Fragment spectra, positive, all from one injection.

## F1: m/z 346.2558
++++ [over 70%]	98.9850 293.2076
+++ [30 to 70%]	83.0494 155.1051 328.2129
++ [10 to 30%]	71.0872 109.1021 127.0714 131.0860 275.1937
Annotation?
Low-mass fragments fit 131.0860 C10H11+, 109.1021 C8H13+. tR 24.1 min.

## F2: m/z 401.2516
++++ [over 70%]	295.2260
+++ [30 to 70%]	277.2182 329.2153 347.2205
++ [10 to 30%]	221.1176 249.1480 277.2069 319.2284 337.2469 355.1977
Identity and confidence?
Ion formula probably C21H37O7+. tR 24.2 min.

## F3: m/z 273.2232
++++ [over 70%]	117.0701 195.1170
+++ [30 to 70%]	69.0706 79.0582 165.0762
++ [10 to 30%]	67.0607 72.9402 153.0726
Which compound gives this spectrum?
Low-mass fragments fit 117.0701 C9H9+, 69.0706 C5H9+. tR 23.7 min.

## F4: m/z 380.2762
++++ [over 70%]	380.2762 [C20H39NNaO4+ precursor]
+ [up to 10%]	68.9949 [CH2NaO2+] 102.1277 [C6H16N+] 118.9857
Which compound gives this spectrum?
Ion formula probably C20H39NNaO4+. This ion alone may not settle the call. tR 23.9 min.

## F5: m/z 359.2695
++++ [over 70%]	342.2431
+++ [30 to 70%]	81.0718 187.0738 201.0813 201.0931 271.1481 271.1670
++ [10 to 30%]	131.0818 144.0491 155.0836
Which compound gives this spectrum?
Ion formula probably C22H35N2O2+. tR 24.0 min.

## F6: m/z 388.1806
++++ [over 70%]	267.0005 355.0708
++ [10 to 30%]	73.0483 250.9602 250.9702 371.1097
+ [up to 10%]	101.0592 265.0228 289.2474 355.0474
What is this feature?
Likely siloxane background ion. tR 24.3 min.

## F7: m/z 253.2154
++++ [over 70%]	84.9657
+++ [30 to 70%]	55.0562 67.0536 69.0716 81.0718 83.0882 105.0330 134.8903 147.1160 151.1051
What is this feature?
C16H29O2+; most likely C16H28O2 as [M+H]+. No structure assigned. Much of the strong signal is not assigned to this ion. tR 24.3 min.

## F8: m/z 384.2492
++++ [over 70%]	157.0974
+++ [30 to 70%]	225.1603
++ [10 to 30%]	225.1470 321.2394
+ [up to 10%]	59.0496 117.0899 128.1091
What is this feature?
Ion formula probably C24H34NO3+. Much of the strong signal is not assigned to this ion. tR 24.4 min.

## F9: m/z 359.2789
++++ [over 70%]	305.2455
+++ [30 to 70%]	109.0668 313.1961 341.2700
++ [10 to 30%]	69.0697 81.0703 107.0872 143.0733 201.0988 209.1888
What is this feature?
Ion formula probably C20H39O5+. This ion alone may not settle the call. tR 23.5 min.

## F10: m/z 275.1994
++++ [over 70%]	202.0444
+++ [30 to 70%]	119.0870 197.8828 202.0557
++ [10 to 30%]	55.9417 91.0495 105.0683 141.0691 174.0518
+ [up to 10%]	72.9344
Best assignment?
Ion formula probably C18H27O2+. This ion alone may not settle the call. tR 24.1 min.

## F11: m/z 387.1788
++++ [over 70%]	105.0696 [C8H9+]
++ [10 to 30%]	79.0544 [C6H7+] 121.0659 [C8H9O+] 283.0716 369.2025
+ [up to 10%]	57.0710 69.0377 91.0549 [C7H7+] 121.0948
Annotation?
[M+H]+ of C22H26O6; best candidate, uncertain: Cc1ccc(C2OC3COC(c4ccc(C)cc4)OC3C(C(O)CO)O2)cc1. tR 24.3 min.
Possible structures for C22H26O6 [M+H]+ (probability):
  Cc1ccc(C2OC3COC(c4ccc(C)cc4)OC3C(C(O)CO)O2)cc1 0.58
  Cc1ccc(COC2OC3COC(c4ccc(C)cc4)OC3C(O)C2O)cc1 0.05
  other 0.37

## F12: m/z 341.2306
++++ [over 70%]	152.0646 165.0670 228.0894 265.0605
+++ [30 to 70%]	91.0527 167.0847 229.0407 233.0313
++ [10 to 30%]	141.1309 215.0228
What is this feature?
No annotation. tR 24.0 min.

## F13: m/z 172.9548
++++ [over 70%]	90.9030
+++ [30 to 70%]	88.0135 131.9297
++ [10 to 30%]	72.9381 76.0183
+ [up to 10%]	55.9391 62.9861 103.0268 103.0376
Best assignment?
Likely inorganic or metal-containing ion. tR 24.1 min.

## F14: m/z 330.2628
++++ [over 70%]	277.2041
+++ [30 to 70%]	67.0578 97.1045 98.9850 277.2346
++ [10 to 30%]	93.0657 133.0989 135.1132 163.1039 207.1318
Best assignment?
Ion formula C18H36NO4+; adduct and structure open. Much of the strong signal is not assigned to this ion. tR 24.2 min.

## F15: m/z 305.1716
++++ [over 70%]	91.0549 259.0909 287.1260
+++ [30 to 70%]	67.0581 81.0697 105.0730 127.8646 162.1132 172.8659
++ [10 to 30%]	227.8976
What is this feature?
Low-mass fragments fit 162.1132 C7H16NO3+, 91.0549 C7H7+, 81.0697 C6H9+. Often a marker: 91.0549 (benzyl or tropylium); isomers are possible. tR 23.9 min.

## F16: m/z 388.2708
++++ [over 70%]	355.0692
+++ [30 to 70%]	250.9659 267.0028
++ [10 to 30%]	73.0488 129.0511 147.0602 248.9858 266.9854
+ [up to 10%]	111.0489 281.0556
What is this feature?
Likely siloxane background ion. tR 23.6 min.

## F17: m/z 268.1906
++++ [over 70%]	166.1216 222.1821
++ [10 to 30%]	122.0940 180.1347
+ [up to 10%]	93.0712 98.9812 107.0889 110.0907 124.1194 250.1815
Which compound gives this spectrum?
Ion formula probably C15H26NO3+. A better scan would help confirm this. tR 24.3 min.

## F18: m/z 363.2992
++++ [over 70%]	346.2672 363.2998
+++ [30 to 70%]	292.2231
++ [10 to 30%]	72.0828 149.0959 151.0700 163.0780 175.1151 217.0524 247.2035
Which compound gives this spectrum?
Ion formula probably C22H39N2O2+. tR 24.3 min.

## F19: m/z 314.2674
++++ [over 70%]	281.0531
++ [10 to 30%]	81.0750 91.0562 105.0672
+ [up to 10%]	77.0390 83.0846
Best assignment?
Ion formula probably C18H36NO3+. Much of the strong signal is not assigned to this ion. tR 23.8 min.

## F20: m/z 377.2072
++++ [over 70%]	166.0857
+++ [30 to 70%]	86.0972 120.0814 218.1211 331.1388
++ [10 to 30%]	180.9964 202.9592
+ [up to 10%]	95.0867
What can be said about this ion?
Low-mass fragments fit 120.0814 C8H10N+, 95.0867 C7H11+, 86.0972 C5H12N+. Often a marker: 120.0814 (phenylalanine immonium), 86.0972 (leucine or isoleucine immonium); isomers are possible. tR 24.0 min.

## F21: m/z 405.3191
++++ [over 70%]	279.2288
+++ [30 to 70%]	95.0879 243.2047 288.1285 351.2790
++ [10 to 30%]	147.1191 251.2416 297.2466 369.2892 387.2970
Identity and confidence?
Not annotated. tR 24.4 min.

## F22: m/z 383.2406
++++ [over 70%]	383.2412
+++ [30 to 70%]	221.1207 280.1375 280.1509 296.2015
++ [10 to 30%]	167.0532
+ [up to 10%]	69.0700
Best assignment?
Ion formula probably C21H35O6+. This ion alone may not settle the call. tR 24.2 min.

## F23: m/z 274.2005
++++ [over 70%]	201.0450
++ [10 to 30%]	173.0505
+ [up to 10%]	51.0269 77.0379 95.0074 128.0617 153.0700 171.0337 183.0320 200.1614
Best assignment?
Ion formula probably C14H28NO4+. This spectrum alone may not be enough to confirm it. Much of the strong signal is not assigned to this ion. tR 24.1 min.

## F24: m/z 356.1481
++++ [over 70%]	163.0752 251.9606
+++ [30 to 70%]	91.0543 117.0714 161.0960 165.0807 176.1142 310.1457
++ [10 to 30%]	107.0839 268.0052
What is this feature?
C20H22NO5+; most likely C20H21NO5 as [M+H]+. No structure assigned. tR 24.1 min.

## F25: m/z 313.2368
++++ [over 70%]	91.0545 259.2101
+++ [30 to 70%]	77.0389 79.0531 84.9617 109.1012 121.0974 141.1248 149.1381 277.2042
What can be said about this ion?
Ion formula C18H33O4+; adduct and structure open. Much of the strong signal is not assigned to this ion. tR 24.2 min.

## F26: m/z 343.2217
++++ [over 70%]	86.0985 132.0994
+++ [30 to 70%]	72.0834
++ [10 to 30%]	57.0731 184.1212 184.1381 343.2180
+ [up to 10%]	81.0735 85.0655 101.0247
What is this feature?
Ion formula probably C17H31N2O5+. A better scan would help confirm this. Much of the strong signal is not assigned to this ion. tR 23.8 min.

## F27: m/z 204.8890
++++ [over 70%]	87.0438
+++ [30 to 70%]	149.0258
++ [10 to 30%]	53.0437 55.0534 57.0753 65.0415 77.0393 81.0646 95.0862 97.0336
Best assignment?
Not annotated. tR 24.2 min.

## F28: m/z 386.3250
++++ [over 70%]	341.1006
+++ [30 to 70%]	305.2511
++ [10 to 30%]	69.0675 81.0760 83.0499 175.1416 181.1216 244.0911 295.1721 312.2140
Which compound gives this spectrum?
Ion formula probably C22H44NO4+. Much of the strong signal is not assigned to this ion. tR 23.6 min.

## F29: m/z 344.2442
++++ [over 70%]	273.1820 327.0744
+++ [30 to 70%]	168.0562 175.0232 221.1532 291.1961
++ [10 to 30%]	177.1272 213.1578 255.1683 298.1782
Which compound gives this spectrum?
Not annotated. tR 24.0 min.

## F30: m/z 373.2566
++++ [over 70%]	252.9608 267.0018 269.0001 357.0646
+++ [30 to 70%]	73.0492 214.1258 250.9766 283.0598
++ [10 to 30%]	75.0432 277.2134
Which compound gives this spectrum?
Ion formula probably C20H37O6+. This ion alone may not settle the call. Much of the strong signal is not assigned to this ion. tR 23.5 min.

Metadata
Source given for the study: vinegar
MS platform: Agilent 5977B,  TripleTOF5600
Sample metadata: material: commercial vinegar
Data set: Comprehensive Metabolomic Comparison of Five Cereal Vinegars Using Non-Targeted and Chemical Isotope Labeling LC-MS Analysis
MassIVE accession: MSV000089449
